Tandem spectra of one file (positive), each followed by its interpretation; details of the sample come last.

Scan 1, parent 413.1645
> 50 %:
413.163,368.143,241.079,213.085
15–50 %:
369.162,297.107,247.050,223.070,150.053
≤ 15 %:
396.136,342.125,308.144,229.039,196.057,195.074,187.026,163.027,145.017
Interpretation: Tentatively alanyl-gamma-glutamyl-meso-diaminopimelic acid, CC(N)C(=O)NC(CCC(=O)NC(CCCC(N)C(=O)O)C(=O)O)C(=O)O or a related isomer (C15H26N4O8, [M+Na]+). (p = 0.51). Observed at 55 s.
Peak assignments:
- m/z 150.053 C6H9NNaO2+
- m/z 195.074 C7H12N2NaO3+
- m/z 196.057 C4H10N3O6+
- m/z 213.085 C7H14N2NaO4+
- m/z 223.070 C8H12N2NaO4+
- m/z 297.107 C11H18N2NaO6+
- m/z 308.144 C9H23N3NaO7+
- m/z 368.143 C14H23N3NaO7+ loss of CH3NO
- m/z 413.163 C15H26N4NaO8+ (precursor)
Possible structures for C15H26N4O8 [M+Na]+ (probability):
- alanyl-gamma-glutamyl-meso-diaminopimelic acid, CC(N)C(=O)NC(CCC(=O)NC(CCCC(N)C(=O)O)C(=O)O)C(=O)O (0.51)
- CC(N)C(=O)NC(CCC(=O)O)C(=O)NC(CCCC(N)C(=O)O)C(=O)O (0.10)
- other (0.39)

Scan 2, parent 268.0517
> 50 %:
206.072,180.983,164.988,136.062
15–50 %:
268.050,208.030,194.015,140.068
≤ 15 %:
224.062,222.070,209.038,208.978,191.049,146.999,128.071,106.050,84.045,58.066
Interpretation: [M+K]+ of C9H15N3O2S; best candidate, uncertain: Ergothioneine, C[N+](C)(C)C(Cc1cnc([S-])[nH]1)C(=O)O. Likely class: Carboxylic acids and derivatives. Another ion of the same compound would help confirm this. (p = 0.70). Observed at 58 s.
Peak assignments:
- m/z 58.066 C3H8N+
- m/z 84.045 C4H6NO+
- m/z 128.071 C6H10NO2+
- m/z 146.999 C2H8KN2OS+
- m/z 164.988 C5H6KN2S+
- m/z 180.983 C5H6KN2OS+ loss of C4H9NO
- m/z 194.015 C6H9KN3S+ loss of C3H6O2
- m/z 208.030 C7H11KN3S+ loss of C2H4O2
- m/z 208.978 C6H6KN2O2S+ loss of C3H9N
- m/z 224.062 C8H15KN3S+ loss of CO2
- m/z 268.050 C9H15KN3O2S+ (precursor)

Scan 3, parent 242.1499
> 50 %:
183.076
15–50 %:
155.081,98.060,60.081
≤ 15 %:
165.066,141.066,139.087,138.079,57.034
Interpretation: Neutral losses: C3H9N to 183.076. Small ions: 141.066 C6H9N2O2+, 98.060 C5H8NO+. Formula: undetermined. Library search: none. Observed at 59 s.

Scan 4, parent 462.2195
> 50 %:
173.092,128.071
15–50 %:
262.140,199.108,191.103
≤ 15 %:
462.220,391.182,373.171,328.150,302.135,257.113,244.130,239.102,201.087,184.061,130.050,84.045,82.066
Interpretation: Tentatively Ala-gamma-Glu-meso-Dap-Ala, CC(N)C(=O)NC(CCC(=O)NC(CCCC(N)C(=O)O)C(=O)NC(C)C(=O)O)C(=O)O or a related isomer (C18H31N5O9, [M+H]+). Likely class: Carboxylic acids and derivatives. (p = 0.63). Observed at 57 s.
Peak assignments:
- m/z 82.066 C5H8N+
- m/z 84.045 C4H6NO+
- m/z 128.071 C6H10NO2+
- m/z 130.050 C5H8NO3+
- m/z 173.092 C7H13N2O3+
- m/z 184.061 C8H10NO4+
- m/z 191.103 C7H15N2O4+
- m/z 199.108 C9H15N2O3+
- m/z 201.087 C8H13N2O4+
- m/z 239.102 C11H15N2O4+
- m/z 244.130 C10H18N3O4+
- m/z 257.113 C11H17N2O5+
- m/z 262.140 C10H20N3O5+
- m/z 302.135 C12H20N3O6+
- m/z 462.220 C18H32N5O9+ (precursor)
Possible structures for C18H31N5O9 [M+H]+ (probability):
- Ala-gamma-Glu-meso-Dap-Ala, CC(N)C(=O)NC(CCC(=O)NC(CCCC(N)C(=O)O)C(=O)NC(C)C(=O)O)C(=O)O (0.63)
- other (0.37)

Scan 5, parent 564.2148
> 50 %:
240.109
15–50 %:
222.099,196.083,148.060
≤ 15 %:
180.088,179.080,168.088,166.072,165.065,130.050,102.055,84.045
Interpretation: Neutral losses: C12H20O10 to 240.109. Small ions: 166.072 C6H8N5O+, 130.050 C5H8NO3+, 102.055 C4H8NO2+, 84.045 C4H6NO+. Formula: undetermined. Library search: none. Observed at 58 s.

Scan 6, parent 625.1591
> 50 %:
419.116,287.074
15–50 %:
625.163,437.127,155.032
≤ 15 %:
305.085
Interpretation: C22H34NaO19+; most likely C22H34O19 as [M+Na]+. No structure assigned. Likely class: Organooxygen compounds. (p = 0.82). Observed at 59 s.
Peak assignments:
- m/z 155.032 C5H8NaO4+
- m/z 287.074 C10H16NaO8+
- m/z 305.085 C10H18NaO9+
- m/z 437.127 C15H26NaO13+
- m/z 625.163 C22H34NaO19+ (precursor)
Possible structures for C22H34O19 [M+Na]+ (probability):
- Ribocitrin, O=C(O)CCC(CC(=O)O)(OC1OC(CO)C(OC2OC(CO)C(O)C2OC2OC(CO)C(O)C2O)C1O)C(=O)O (0.46)
- O=C(O)CCC(CC(=O)O)(OC1OC(CO)C(OC2OC(CO)C(O)C2O)C1OC1OC(CO)C(O)C1O)C(=O)O (0.18)
- other (0.36)

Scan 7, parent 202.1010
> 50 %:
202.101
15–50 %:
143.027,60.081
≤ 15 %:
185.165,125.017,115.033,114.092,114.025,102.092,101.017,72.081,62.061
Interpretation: Tentative composition C8H16N3OS+. (p = 0.76). Observed at 56 s.
Peak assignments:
- m/z 60.081 C3H10N+
- m/z 62.061 C2H8NO+
- m/z 72.081 C4H10N+
- m/z 102.092 C5H12NO+
- m/z 115.033 C4H7N2S+ loss of C4H9NO
- m/z 125.017 C5H5N2S+ loss of C3H11NO
- m/z 143.027 C5H7N2OS+ loss of C3H9N
- m/z 202.101 C8H16N3OS+ (precursor)

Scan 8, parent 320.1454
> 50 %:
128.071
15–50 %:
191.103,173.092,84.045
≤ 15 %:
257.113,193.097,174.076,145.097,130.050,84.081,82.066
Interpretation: [M+H]+ of C12H21N3O7; best candidate, uncertain: gamma-glutamyl-meso-diaminopimelic acid, NC(CCCC(NC(=O)CCC(N)C(=O)O)C(=O)O)C(=O)O. Likely class: Carboxylic acids and derivatives. (p = 0.68). Observed at 56 s.
Peak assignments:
- m/z 82.066 C5H8N+
- m/z 84.045 C4H6NO+
- m/z 84.081 C5H10N+
- m/z 128.071 C6H10NO2+
- m/z 130.050 C5H8NO3+
- m/z 173.092 C7H13N2O3+
- m/z 174.076 C7H12NO4+
- m/z 191.103 C7H15N2O4+
Possible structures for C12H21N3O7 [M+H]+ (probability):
- gamma-glutamyl-meso-diaminopimelic acid, NC(CCCC(NC(=O)CCC(N)C(=O)O)C(=O)O)C(=O)O (0.68)
- NC(CCCC(N)C(=O)OC(=O)C(N)CCC(=O)O)C(=O)O (0.04)
- other (0.28)

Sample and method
Sample origin: Nostoc punctiforme PCC 73102
Mass spectrometer: Q Exactive HF
Sample: extract: 80% methanol; material: cell pellet; setting: shaking flask culture
Study: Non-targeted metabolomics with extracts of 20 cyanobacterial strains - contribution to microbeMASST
